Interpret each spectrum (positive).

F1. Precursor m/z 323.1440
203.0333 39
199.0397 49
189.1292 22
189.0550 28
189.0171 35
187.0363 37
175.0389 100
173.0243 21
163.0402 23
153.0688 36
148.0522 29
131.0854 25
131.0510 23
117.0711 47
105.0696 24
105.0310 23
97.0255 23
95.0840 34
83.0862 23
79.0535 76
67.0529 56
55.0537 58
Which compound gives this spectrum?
Small ions: 131.0854 C10H11+, 105.0696 C8H9+, 83.0862 C6H11+, 79.0535 C6H7+, 55.0537 C4H7+. No confident formula. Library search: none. Retention 4.6 min.

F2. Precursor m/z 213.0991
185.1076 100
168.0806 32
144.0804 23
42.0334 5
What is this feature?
C13H13N2O+; most likely C13H12N2O as [M+H]+. No structure assigned. Retention 4.6 min.
Peak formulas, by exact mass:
  m/z 42.0334 C2H4N+
  m/z 144.0804 C10H10N+ (loss of C3H3NO)
  m/z 168.0806 C12H10N+ (loss of CH3NO)
  m/z 185.1076 C12H13N2+ (loss of CO)

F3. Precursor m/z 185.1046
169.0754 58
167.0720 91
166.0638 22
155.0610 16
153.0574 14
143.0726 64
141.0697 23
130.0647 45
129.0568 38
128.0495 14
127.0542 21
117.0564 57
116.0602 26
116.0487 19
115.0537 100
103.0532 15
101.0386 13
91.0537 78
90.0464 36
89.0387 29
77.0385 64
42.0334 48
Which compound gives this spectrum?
Small ions: 116.0487 C8H6N+, 91.0537 C7H7+, 89.0387 C7H5+, 77.0385 C6H5+, 42.0334 C2H4N+. No confident formula. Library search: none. Retention 4.6 min.

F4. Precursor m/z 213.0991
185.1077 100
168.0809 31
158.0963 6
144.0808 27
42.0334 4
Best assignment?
C13H13N2O+; most likely C13H12N2O as [M+H]+. No structure assigned. Retention 4.6 min.
Peak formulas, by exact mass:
  m/z 42.0334 C2H4N+
  m/z 144.0808 C10H10N+ (loss of C3H3NO)
  m/z 158.0963 C11H12N+ (loss of C2HNO)
  m/z 168.0809 C12H10N+ (loss of CH3NO)
  m/z 185.1077 C12H13N2+ (loss of CO)

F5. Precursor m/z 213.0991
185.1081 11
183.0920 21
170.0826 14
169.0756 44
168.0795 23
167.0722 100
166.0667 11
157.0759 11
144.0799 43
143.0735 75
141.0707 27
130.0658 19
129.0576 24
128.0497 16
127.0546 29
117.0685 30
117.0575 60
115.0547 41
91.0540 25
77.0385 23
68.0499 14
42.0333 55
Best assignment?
Best ion formula, uncertain: C8H13N4O3+. The call may need more than this one scan. Much of the strong signal is not assigned to this ion. Retention 4.6 min.

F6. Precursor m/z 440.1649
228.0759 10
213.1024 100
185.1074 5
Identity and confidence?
Formula candidates: C19H26N3O9+ 0.34. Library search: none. Retention 4.7 min.

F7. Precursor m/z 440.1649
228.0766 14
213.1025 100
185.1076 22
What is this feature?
Formula candidates: C19H26N3O9+ 0.36; C15H32NNaO10P+ 0.10. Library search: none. Retention 4.7 min.

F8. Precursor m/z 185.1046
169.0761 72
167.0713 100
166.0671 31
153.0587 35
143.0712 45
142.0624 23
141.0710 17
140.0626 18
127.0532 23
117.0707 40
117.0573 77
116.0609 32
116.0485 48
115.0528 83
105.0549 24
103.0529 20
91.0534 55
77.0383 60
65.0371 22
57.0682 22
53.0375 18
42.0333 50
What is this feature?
Small ions: 117.0707 C9H9+, 91.0534 C7H7+, 77.0383 C6H5+, 42.0333 C2H4N+. No confident formula. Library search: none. Retention 4.7 min.

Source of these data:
Species: Penicillium atrosanguineum
Mass spectrometer: 6545 Q-TOF LC/MS
Preparation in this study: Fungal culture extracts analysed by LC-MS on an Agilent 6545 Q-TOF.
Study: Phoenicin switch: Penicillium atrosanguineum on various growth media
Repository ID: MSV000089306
